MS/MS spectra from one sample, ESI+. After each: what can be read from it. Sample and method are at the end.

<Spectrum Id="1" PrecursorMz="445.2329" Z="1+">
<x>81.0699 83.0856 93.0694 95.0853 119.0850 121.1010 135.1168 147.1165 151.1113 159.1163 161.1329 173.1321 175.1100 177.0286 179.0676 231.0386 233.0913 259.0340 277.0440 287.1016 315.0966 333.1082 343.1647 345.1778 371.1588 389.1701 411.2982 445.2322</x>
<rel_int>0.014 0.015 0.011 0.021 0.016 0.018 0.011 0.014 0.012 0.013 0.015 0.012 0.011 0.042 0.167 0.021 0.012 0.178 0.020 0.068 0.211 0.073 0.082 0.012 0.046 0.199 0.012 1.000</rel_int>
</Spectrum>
Tentatively dibutyl 2-dibutoxyphosphorylbutanedioate, CCCCOC(=O)CC(C(=O)OCCCC)P(=O)(OCCCC)OCCCC (C20H39O7P, [M+Na]+). Estimated probability 0.53. tR 6.7 min.
Candidates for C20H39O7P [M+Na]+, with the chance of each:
- dibutyl 2-dibutoxyphosphorylbutanedioate, CCCCOC(=O)CC(C(=O)OCCCC)P(=O)(OCCCC)OCCCC 0.53
- CC(C)COC(=O)CC(C(=O)OCC(C)C)P(=O)(OCC(C)C)OCC(C)C (in silico) 0.06
- not listed 0.41
Fragment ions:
- 445.2322 C20H39NaO7P+ (precursor)
- 389.1701 C16H31NaO7P+ (C4H8 lost)
- 371.1588 C16H29NaO6P+ (C4H10O lost)
- 343.1647 C15H29NaO5P+
- 333.1082 C12H23NaO7P+
- 315.0966 C12H21NaO6P+
- 287.1016 C11H21NaO5P+
- 277.0440 C8H15NaO7P+
- 259.0340 C8H13NaO6P+
- 233.0913 C8H19NaO4P+
- 231.0386 C7H13NaO5P+
- 179.0676 C8H12NaO3+
- 177.0286 C4H11NaO4P+
- 175.1100 C10H16NaO+
- 173.1321 C13H17+
- 161.1329 C12H17+
- 159.1163 C12H15+
- 151.1113 C10H15O+
- 147.1165 C11H15+
- 135.1168 C10H15+
- 121.1010 C9H13+
- 119.0850 C9H11+
- 95.0853 C7H11+
- 93.0694 C7H9+
- 83.0856 C6H11+
- 81.0699 C6H9+

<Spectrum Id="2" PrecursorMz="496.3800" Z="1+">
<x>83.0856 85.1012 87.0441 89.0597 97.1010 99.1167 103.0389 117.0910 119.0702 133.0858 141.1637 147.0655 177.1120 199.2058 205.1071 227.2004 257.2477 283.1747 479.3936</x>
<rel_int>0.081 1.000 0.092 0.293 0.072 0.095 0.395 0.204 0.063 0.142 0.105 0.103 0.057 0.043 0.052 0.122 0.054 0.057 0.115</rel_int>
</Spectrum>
Fragments with one fitting formula: 141.1637 C10H21+, 133.0858 C6H13O3+, 119.0702 C5H11O3+, 117.0910 C6H13O2+, 103.0389 C4H7O3+, 99.1167 C7H15+, 97.1010 C7H13+, 89.0597 C4H9O2+, 87.0441 C4H7O2+, 85.1012 C6H13+, 83.0856 C6H11+. Commonly read as 89.0597 (polyethylene glycol unit), though other structures fit. tR 6.8 min.

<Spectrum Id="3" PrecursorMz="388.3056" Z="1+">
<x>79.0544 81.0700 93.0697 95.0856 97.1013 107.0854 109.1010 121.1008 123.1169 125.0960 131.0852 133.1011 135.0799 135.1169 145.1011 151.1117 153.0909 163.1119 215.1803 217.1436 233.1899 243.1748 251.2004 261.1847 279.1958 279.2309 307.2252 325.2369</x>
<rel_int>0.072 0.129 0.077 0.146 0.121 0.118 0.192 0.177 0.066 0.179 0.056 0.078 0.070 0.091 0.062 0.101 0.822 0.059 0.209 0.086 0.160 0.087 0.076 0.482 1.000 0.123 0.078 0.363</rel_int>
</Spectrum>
Likely formula C21H38O5 ([M+NH4]+, ion C21H42NO5+). Estimated probability 0.79. tR 6.8 min.
Candidates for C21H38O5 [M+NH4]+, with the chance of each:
- diethyl 9-oxoheptadecanedioate, CCOC(=O)CCCCCCCC(=O)CCCCCCCC(=O)OCC 0.45
- diethyl 3-methyl-5-oxohexadecanedioate, CCOC(=O)CCCCCCCCCCC(=O)CC(C)CC(=O)OCC 0.03
- not listed 0.52
Fragment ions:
- 325.2369 C19H33O4+ (C2H9NO lost)
- 279.2309 C18H31O2+
- 217.1436 C11H21O4+
- 163.1119 C11H15O+
- 153.0909 C9H13O2+
- 151.1117 C10H15O+
- 145.1011 C11H13+
- 135.1169 C10H15+
- 133.1011 C10H13+
- 131.0852 C10H11+
- 123.1169 C9H15+
- 121.1008 C9H13+
- 109.1010 C8H13+
- 107.0854 C8H11+
- 97.1013 C7H13+
- 95.0856 C7H11+
- 93.0697 C7H9+
- 81.0700 C6H9+
- 79.0544 C6H7+

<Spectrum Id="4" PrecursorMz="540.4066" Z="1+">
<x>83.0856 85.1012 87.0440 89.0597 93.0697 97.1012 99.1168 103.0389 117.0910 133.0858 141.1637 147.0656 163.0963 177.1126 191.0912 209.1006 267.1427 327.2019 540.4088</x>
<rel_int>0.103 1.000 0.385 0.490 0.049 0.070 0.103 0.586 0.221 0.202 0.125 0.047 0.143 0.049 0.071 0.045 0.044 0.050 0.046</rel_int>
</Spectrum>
Fragments with one fitting formula: 141.1637 C10H21+, 133.0858 C6H13O3+, 117.0910 C6H13O2+, 103.0389 C4H7O3+, 99.1168 C7H15+, 97.1012 C7H13+, 89.0597 C4H9O2+, 87.0440 C4H7O2+, 85.1012 C6H13+, 83.0856 C6H11+. Commonly read as 133.0858 (polyethylene glycol unit), 89.0597 (polyethylene glycol unit), though other structures fit. tR 6.8 min.

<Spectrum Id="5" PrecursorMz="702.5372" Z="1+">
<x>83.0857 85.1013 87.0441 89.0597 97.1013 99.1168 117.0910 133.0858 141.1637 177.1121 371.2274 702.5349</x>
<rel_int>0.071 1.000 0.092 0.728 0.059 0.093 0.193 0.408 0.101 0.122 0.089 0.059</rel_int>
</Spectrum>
Likely formula C35H72O12 ([M+NH4]+, ion C35H76NO12+). Estimated probability 0.78. tR 6.8 min.
Candidates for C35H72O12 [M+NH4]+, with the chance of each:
- CCCCCCCCCCCCCOCCOCCOCCOCCOCCOCCOCCOCCOCCOCCOCCO 0.47
- CC(C)CCCCCCCCCCOCCOCCOCCOCCOCCOCCOCCOCCOCCOCCOCCO 0.04
- not listed 0.49
Fragment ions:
- 702.5349 C35H76NO12+ (precursor)
- 371.2274 C16H35O9+
- 177.1121 C8H17O4+
- 141.1637 C10H21+
- 133.0858 C6H13O3+
- 117.0910 C6H13O2+
- 99.1168 C7H15+
- 97.1013 C7H13+
- 89.0597 C4H9O2+
- 87.0441 C4H7O2+
- 85.1013 C6H13+
- 83.0857 C6H11+

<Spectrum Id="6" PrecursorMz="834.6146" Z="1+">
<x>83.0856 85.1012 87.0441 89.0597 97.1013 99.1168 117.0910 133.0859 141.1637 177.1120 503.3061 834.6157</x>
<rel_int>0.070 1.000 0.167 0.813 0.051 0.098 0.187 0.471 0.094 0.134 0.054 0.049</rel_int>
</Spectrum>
Tentatively CCCCCCCCCCCCCOCCOCCOCCOCCOCCOCCOCCOCCOCCOCCOCCOCCOCCOCCO or a related isomer (C41H84O15, [M+NH4]+). Class: Organooxygen compounds. Estimated probability 0.51. tR 6.7 min.
Candidates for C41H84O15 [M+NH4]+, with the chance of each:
- CCCCCCCCCCCCCOCCOCCOCCOCCOCCOCCOCCOCCOCCOCCOCCOCCOCCOCCO 0.37
- CC(C)CCCCCCCCCCOCCOCCOCCOCCOCCOCCOCCOCCOCCOCCOCCOCCOCCOCCO 0.05
- not listed 0.58
Fragment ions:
- 834.6157 C41H88NO15+ (precursor)
- 503.3061 C22H47O12+
- 177.1120 C8H17O4+
- 141.1637 C10H21+
- 133.0859 C6H13O3+
- 117.0910 C6H13O2+
- 99.1168 C7H15+
- 97.1013 C7H13+
- 89.0597 C4H9O2+
- 87.0441 C4H7O2+
- 85.1012 C6H13+
- 83.0856 C6H11+

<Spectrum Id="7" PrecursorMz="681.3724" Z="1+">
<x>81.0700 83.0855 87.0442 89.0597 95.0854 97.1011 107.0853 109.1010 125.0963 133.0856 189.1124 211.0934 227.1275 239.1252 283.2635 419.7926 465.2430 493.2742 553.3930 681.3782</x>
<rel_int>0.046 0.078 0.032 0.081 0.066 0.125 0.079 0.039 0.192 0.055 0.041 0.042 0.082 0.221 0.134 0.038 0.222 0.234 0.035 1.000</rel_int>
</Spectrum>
Fragments with one fitting formula: 133.0856 C6H13O3+, 109.1010 C8H13+, 107.0853 C8H11+, 97.1011 C7H13+, 95.0854 C7H11+, 89.0597 C4H9O2+, 87.0442 C4H7O2+, 83.0855 C6H11+, 81.0700 C6H9+. Commonly read as 133.0856 (polyethylene glycol unit), 89.0597 (polyethylene glycol unit), though other structures fit. tR 6.8 min.

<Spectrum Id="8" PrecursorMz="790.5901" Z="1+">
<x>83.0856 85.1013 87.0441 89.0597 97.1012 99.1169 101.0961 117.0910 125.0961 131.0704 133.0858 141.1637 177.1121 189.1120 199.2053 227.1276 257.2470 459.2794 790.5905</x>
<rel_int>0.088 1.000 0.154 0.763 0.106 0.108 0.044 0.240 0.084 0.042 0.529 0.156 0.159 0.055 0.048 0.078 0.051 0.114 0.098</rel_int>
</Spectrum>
Likely formula C39H80O14 ([M+NH4]+, ion C39H84NO14+). Estimated probability 0.80. tR 6.7 min.
Candidates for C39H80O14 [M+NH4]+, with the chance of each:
- CCCCCCCCCCCCCOCCOCCOCCOCCOCCOCCOCCOCCOCCOCCOCCOCCOCCO 0.45
- CC(C)CCCCCCCCCCOCCOCCOCCOCCOCCOCCOCCOCCOCCOCCOCCOCCOCCO 0.05
- not listed 0.50
Fragment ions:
- 790.5905 C39H84NO14+ (precursor)
- 459.2794 C20H43O11+
- 257.2470 C16H33O2+
- 227.1276 C12H19O4+
- 199.2053 C13H27O+
- 189.1120 C9H17O4+
- 177.1121 C8H17O4+
- 141.1637 C10H21+
- 133.0858 C6H13O3+
- 131.0704 C6H11O3+
- 117.0910 C6H13O2+
- 101.0961 C6H13O+
- 99.1169 C7H15+
- 97.1012 C7H13+
- 89.0597 C4H9O2+
- 87.0441 C4H7O2+
- 85.1013 C6H13+
- 83.0856 C6H11+

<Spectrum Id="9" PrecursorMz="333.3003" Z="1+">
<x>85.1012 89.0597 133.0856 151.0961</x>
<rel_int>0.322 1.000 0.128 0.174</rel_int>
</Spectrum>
Tentatively 2-[2-(2-tridecoxyethoxy)ethoxy]ethanol, CCCCCCCCCCCCCOCCOCCOCCO or a related isomer (C19H40O4, [M+H]+). Estimated probability 0.61. tR 7.0 min.
Candidates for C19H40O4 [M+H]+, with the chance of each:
- 2-[2-(2-tridecoxyethoxy)ethoxy]ethanol, CCCCCCCCCCCCCOCCOCCOCCO 0.61
- 2-[2-[2-(11-methyldodecoxy)ethoxy]ethoxy]ethanol, CC(C)CCCCCCCCCCOCCOCCOCCO 0.04
- not listed 0.35
Fragment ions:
- 151.0961 C6H15O4+
- 85.1012 C6H13+

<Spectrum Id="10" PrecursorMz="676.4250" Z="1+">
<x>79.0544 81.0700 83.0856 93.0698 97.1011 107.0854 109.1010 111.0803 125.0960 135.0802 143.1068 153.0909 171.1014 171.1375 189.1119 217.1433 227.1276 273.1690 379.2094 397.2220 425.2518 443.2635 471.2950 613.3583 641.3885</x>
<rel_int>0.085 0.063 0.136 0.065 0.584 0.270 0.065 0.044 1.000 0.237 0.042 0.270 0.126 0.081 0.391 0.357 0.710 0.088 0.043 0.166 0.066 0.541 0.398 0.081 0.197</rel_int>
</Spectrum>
Likely formula C34H58O12 ([M+NH4]+, ion C34H62NO12+). Estimated probability 0.77. tR 6.8 min.
Fragment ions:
- 641.3885 C34H57O11+ (H2O + NH3 lost)
- 613.3583 C32H53O11+ (C2H9NO lost)
- 471.2950 C25H43O8+
- 443.2635 C23H39O8+
- 425.2518 C23H37O7+
- 397.2220 C21H33O7+
- 273.1690 C14H25O5+
- 227.1276 C12H19O4+
- 217.1433 C11H21O4+
- 189.1119 C9H17O4+
- 171.1375 C10H19O2+
- 171.1014 C9H15O3+
- 153.0909 C9H13O2+
- 143.1068 C8H15O2+
- 111.0803 C7H11O+
- 109.1010 C8H13+
- 107.0854 C8H11+
- 97.1011 C7H13+
- 93.0698 C7H9+
- 83.0856 C6H11+
- 81.0700 C6H9+
- 79.0544 C6H7+

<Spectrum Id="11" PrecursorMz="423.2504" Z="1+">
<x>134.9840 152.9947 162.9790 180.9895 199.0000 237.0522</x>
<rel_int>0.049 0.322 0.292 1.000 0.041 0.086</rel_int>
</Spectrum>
Tentatively dibutyl 2-dibutoxyphosphorylbutanedioate, CCCCOC(=O)CC(C(=O)OCCCC)P(=O)(OCCCC)OCCCC (C20H39O7P, [M+H]+). Estimated probability 0.64. tR 6.7 min.
Candidates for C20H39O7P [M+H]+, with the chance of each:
- dibutyl 2-dibutoxyphosphorylbutanedioate, CCCCOC(=O)CC(C(=O)OCCCC)P(=O)(OCCCC)OCCCC 0.64
- not listed 0.36
Fragment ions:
- 237.0522 C8H14O6P+
- 199.0000 C4H8O7P+
- 180.9895 C4H6O6P+
- 162.9790 C4H4O5P+
- 152.9947 C3H6O5P+
- 134.9840 C3H4O4P+

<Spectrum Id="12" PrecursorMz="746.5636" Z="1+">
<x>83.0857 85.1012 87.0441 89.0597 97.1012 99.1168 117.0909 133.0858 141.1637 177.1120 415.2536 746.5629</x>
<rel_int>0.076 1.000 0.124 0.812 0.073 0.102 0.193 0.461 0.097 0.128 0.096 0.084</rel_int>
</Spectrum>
Likely formula C37H76O13 ([M+NH4]+, ion C37H80NO13+). Estimated probability 0.75. tR 6.7 min.
Candidates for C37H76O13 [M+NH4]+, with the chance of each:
- CCCCCCCCCCCCCOCCOCCOCCOCCOCCOCCOCCOCCOCCOCCOCCOCCO 0.37
- CC(C)CCCCCCCCCCOCCOCCOCCOCCOCCOCCOCCOCCOCCOCCOCCOCCO 0.04
- not listed 0.59
Fragment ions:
- 746.5629 C37H80NO13+ (precursor)
- 415.2536 C18H39O10+
- 177.1120 C8H17O4+
- 141.1637 C10H21+
- 133.0858 C6H13O3+
- 117.0909 C6H13O2+
- 99.1168 C7H15+
- 97.1012 C7H13+
- 89.0597 C4H9O2+
- 87.0441 C4H7O2+
- 85.1012 C6H13+
- 83.0857 C6H11+

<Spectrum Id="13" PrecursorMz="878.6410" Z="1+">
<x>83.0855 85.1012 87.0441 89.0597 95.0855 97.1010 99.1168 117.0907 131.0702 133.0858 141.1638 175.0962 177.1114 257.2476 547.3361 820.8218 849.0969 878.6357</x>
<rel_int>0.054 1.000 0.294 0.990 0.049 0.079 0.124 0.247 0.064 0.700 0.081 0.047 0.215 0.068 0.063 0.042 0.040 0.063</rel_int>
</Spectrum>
Tentatively CCCCCCCCCCCCCOCCOCCOCCOCCOCCOCCOCCOCCOCCOCCOCCOCCOCCOCCOCCO or a related isomer (C43H88O16, [M+NH4]+). Class: Organooxygen compounds. Estimated probability 0.52. tR 6.7 min.
Candidates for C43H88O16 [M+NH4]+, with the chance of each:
- CCCCCCCCCCCCCOCCOCCOCCOCCOCCOCCOCCOCCOCCOCCOCCOCCOCCOCCOCCO 0.15
- not listed 0.85
Fragment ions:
- 878.6357 C43H92NO16+ (precursor)
- 257.2476 C16H33O2+
- 177.1114 C8H17O4+
- 175.0962 C8H15O4+
- 141.1638 C10H21+
- 133.0858 C6H13O3+
- 131.0702 C6H11O3+
- 117.0907 C6H13O2+
- 99.1168 C7H15+
- 97.1010 C7H13+
- 95.0855 C7H11+
- 89.0597 C4H9O2+
- 87.0441 C4H7O2+
- 85.1012 C6H13+
- 83.0855 C6H11+

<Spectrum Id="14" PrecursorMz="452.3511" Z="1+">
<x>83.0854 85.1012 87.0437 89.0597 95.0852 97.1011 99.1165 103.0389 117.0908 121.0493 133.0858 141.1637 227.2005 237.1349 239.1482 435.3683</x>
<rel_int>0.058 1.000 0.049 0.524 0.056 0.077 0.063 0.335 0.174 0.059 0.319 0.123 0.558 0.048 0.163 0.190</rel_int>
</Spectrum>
Fragments with one fitting formula: 141.1637 C10H21+, 133.0858 C6H13O3+, 117.0908 C6H13O2+, 103.0389 C4H7O3+, 99.1165 C7H15+, 97.1011 C7H13+, 95.0852 C7H11+, 89.0597 C4H9O2+, 85.1012 C6H13+, 83.0854 C6H11+. Commonly read as 133.0858 (polyethylene glycol unit), 89.0597 (polyethylene glycol unit), though other structures fit. tR 6.9 min.

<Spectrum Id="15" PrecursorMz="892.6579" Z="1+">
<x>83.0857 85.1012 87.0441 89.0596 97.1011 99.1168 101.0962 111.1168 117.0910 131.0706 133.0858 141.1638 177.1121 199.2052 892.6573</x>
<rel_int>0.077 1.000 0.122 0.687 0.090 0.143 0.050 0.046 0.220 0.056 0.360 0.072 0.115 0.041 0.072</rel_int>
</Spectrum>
Tentatively CCCCCCCCCCCCCCOCCOCCOCCOCCOCCOCCOCCOCCOCCOCCOCCOCCOCCOCCOCCO or a related isomer (C44H90O16, [M+NH4]+). Estimated probability 0.51. tR 7.0 min.
Candidates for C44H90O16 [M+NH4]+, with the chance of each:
- CCCCCCCCCCCCCCOCCOCCOCCOCCOCCOCCOCCOCCOCCOCCOCCOCCOCCOCCOCCO 0.33
- not listed 0.67
Fragment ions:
- 892.6573 C44H94NO16+ (precursor)
- 199.2052 C13H27O+
- 177.1121 C8H17O4+
- 141.1638 C10H21+
- 133.0858 C6H13O3+
- 131.0706 C6H11O3+
- 117.0910 C6H13O2+
- 111.1168 C8H15+
- 101.0962 C6H13O+
- 99.1168 C7H15+
- 97.1011 C7H13+
- 89.0596 C4H9O2+
- 87.0441 C4H7O2+
- 85.1012 C6H13+
- 83.0857 C6H11+

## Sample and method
Organism listed for the study: Homo sapiens
Mass spectrometer: Q Exactive
Material: surface swab
Setting: house
Extract: ethanol
Title: Homechem LCMS data
MassIVE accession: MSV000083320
